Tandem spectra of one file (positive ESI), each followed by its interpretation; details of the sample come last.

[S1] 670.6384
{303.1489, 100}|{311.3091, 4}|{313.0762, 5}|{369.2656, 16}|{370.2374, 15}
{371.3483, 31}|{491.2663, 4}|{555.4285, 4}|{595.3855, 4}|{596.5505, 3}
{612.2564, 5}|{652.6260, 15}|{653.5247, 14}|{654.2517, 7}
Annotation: Best ion formula, uncertain: C45H82NO2+. What was isolated is the M+2 isotope of that ion. Eluted at 1737 s.

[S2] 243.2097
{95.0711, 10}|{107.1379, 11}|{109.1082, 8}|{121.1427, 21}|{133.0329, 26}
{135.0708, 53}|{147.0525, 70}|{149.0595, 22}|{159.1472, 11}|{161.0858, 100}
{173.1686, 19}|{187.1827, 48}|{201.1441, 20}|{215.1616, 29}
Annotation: Composition C18H27+; not identified further. This scan alone may not settle the call. Much of the strong signal is not assigned to this ion. Eluted at 1740 s.

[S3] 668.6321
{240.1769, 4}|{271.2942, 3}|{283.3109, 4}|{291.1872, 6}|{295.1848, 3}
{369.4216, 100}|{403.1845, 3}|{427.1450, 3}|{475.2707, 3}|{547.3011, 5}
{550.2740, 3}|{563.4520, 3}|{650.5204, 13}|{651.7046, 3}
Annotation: Composition C45H82NO2+; not identified further. This scan alone may not settle the call. Much of the strong signal is not assigned to this ion. Eluted at 1742 s.

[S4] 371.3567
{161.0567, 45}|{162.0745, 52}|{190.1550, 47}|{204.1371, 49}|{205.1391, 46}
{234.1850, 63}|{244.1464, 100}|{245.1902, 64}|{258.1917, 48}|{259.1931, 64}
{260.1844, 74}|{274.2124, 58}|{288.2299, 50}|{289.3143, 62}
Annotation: Best ion formula, uncertain: C27H45+. What was isolated is the M+2 isotope of that ion. Eluted at 1743 s.

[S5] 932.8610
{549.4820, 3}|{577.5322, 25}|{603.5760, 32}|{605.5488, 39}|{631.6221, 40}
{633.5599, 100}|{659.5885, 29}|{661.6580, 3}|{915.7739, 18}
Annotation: Best ion formula, uncertain: C59H114NO6+. Eluted at 1743 s.

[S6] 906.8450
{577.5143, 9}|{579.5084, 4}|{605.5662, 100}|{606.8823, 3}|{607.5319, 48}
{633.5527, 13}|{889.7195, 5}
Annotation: Best ion formula, uncertain: C57H112NO6+. This scan alone may not settle the call. Eluted at 1745 s.

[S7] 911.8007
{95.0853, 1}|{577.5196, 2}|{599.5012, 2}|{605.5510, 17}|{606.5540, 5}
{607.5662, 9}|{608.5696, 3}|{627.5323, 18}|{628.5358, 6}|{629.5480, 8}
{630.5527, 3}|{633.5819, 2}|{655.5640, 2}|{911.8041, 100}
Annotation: Ion C57H108NaO6+, likely [M+Na]+ of C57H108O6; structure open. (p = 0.87). Eluted at 1745 s.

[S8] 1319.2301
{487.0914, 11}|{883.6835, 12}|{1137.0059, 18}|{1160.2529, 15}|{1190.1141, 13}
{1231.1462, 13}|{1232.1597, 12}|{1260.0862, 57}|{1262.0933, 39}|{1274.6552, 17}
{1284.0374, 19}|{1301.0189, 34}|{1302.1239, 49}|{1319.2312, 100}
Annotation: Best ion formula, uncertain: C90H160NO4+. This ion alone may not settle the call. Much of the strong signal is not assigned to this ion. Eluted at 1746 s.

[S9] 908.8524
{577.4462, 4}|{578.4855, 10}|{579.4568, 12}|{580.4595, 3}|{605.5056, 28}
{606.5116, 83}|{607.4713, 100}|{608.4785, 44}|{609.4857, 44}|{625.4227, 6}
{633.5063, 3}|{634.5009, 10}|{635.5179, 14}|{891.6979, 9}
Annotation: Best ion formula, uncertain: C57H112NO6+. What was isolated is the M+2 isotope of that ion. Eluted at 1748 s.

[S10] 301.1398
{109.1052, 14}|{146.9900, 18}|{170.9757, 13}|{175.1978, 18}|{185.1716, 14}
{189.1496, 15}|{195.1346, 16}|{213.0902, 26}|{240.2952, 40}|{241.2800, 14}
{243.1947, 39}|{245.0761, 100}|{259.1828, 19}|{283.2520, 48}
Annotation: Best ion formula, uncertain: C16H22NaO4+. Eluted at 1748 s.

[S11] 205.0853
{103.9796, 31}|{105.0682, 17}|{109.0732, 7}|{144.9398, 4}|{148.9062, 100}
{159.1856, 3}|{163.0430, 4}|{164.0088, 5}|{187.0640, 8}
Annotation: Best ion formula, uncertain: C12H13O3+. This scan alone may not settle the call. Much of the strong signal is not assigned to this ion. Eluted at 1759 s.

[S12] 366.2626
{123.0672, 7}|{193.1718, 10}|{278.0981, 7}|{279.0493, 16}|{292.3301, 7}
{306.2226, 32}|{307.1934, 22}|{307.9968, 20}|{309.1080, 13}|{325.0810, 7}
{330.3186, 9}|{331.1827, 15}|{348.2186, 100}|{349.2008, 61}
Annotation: Best ion formula, uncertain: C21H36NO4+. This scan alone may not settle the call. Much of the strong signal is not assigned to this ion. Eluted at 1767 s.

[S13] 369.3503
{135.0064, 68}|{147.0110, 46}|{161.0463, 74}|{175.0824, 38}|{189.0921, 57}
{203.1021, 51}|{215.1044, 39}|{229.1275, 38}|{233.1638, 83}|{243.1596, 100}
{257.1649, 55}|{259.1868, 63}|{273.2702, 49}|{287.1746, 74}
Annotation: Composition C27H45+; not identified further. This scan alone may not settle the call. Much of the strong signal is not assigned to this ion. Eluted at 1776 s.

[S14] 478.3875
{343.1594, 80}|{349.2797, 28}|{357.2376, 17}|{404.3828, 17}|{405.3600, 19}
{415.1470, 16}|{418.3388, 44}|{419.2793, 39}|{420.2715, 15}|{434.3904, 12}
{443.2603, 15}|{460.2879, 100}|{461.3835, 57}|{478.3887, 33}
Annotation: Best ion formula, uncertain: C29H52NO4+. Much of the strong signal is not assigned to this ion. Eluted at 1777 s.

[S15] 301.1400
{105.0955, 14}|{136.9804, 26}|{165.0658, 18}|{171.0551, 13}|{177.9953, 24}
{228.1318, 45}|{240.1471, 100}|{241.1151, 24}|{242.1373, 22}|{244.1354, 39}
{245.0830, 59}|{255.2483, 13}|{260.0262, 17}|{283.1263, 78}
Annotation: Best ion formula, uncertain: C16H22NaO4+. Eluted at 1781 s.

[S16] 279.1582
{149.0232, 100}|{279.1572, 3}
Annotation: Ion C16H23O4+, likely [M+H]+ of C16H22O4; structure open. (p = 0.84). Eluted at 1781 s.
Chance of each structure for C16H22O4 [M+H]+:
- 0.29 Dibutyl phthalate, CCCCOC(=O)c1ccccc1C(=O)OCCCC
- 0.07 Diisobutyl phthalate, CC(C)COC(=O)c1ccccc1C(=O)OCC(C)C
- 0.07 Octyl hydrogen phthalate, CCCCCCCCOC(=O)c1ccccc1C(=O)O
- 0.57 none of these

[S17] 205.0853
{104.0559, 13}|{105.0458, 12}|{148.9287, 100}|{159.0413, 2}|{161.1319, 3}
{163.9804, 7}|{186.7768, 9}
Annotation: Composition C12H13O3+; not identified further. This scan alone may not settle the call. Much of the strong signal is not assigned to this ion. Eluted at 1781 s.

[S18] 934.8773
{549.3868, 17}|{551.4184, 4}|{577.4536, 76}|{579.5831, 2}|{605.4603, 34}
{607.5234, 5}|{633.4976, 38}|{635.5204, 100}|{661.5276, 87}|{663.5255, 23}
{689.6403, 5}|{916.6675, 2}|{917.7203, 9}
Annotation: Best ion formula, uncertain: C59H116NO6+. Much of the strong signal is not assigned to this ion. Eluted at 1797 s.

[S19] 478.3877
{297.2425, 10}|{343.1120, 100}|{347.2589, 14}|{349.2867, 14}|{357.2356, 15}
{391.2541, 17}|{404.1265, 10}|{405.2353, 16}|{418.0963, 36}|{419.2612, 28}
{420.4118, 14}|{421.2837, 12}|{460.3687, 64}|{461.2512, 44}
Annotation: Best ion formula, uncertain: C29H52NO4+. Much of the strong signal is not assigned to this ion. Eluted at 1801 s.

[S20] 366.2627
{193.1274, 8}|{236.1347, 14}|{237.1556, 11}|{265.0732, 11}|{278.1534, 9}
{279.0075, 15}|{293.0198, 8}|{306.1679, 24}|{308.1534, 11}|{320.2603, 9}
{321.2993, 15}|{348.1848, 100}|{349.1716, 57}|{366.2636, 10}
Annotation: Best ion formula, uncertain: C21H36NO4+. This scan alone may not settle the call. Much of the strong signal is not assigned to this ion. Eluted at 1809 s.

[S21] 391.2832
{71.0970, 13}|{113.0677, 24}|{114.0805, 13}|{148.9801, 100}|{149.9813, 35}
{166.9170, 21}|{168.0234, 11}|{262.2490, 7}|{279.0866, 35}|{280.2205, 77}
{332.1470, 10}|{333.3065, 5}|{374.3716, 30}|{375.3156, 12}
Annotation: Composition C24H39O4+; not identified further. This scan alone may not settle the call. Much of the strong signal is not assigned to this ion. Eluted at 1810 s.

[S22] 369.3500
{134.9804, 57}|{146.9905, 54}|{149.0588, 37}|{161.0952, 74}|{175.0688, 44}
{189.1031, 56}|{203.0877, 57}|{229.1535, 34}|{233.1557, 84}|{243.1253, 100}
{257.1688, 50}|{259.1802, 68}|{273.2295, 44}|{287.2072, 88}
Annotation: Composition C27H45+; not identified further. This scan alone may not settle the call. Much of the strong signal is not assigned to this ion. Eluted at 1812 s.

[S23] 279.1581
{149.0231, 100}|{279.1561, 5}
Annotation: Ion C16H23O4+, likely [M+H]+ of C16H22O4; structure open. (p = 0.79). Eluted at 1817 s.
Chance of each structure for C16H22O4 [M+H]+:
- 0.26 Octyl hydrogen phthalate, CCCCCCCCOC(=O)c1ccccc1C(=O)O
- 0.07 Dibutyl phthalate, CCCCOC(=O)c1ccccc1C(=O)OCCCC
- 0.07 Diisobutyl phthalate, CC(C)COC(=O)c1ccccc1C(=O)OCC(C)C
- 0.60 none of these

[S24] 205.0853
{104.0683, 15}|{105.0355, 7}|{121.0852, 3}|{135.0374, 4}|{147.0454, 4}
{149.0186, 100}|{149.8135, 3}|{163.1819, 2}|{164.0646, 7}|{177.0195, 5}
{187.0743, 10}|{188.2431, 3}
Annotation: Mass differences fit H2O to 187.0743. Best ion formula, uncertain: C12H13O3+. This scan alone may not settle the call. Much of the strong signal is not assigned to this ion. Eluted at 1818 s.

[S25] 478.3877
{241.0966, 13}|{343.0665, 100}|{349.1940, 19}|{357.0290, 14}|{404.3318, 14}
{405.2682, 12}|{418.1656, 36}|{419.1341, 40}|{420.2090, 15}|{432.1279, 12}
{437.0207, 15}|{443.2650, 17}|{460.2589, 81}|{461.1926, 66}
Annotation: Best ion formula, uncertain: C29H52NO4+. Much of the strong signal is not assigned to this ion. Eluted at 1826 s.

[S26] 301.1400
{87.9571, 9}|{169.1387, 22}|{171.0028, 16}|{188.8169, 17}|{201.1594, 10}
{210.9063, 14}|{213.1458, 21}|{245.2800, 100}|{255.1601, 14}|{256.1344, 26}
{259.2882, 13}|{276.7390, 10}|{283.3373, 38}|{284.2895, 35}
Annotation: Best ion formula, uncertain: C16H22NaO4+. This scan alone may not settle the call. Eluted at 1830 s.

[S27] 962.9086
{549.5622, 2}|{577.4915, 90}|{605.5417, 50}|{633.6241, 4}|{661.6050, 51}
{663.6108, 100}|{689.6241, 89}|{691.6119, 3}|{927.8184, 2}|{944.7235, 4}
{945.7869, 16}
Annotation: Composition C61H120NO6+; not identified further. Eluted at 1833 s.

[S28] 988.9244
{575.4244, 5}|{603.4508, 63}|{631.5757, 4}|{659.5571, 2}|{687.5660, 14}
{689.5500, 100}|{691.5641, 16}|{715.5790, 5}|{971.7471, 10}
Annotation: Best ion formula, uncertain: C63H122NO6+. Much of the strong signal is not assigned to this ion. Eluted at 1836 s.

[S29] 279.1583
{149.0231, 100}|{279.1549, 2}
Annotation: Ion C16H23O4+, likely [M+H]+ of C16H22O4; structure open. Class: Benzene and substituted derivatives. (p = 0.87). Eluted at 1843 s.
Chance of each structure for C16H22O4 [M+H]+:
- 0.23 Diisobutyl phthalate, CC(C)COC(=O)c1ccccc1C(=O)OCC(C)C
- 0.07 Dibutyl phthalate, CCCCOC(=O)c1ccccc1C(=O)OCCCC
- 0.07 Octyl hydrogen phthalate, CCCCCCCCOC(=O)c1ccccc1C(=O)O
- 0.63 none of these

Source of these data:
Acquired on: LTQ Velos ETD
Sample: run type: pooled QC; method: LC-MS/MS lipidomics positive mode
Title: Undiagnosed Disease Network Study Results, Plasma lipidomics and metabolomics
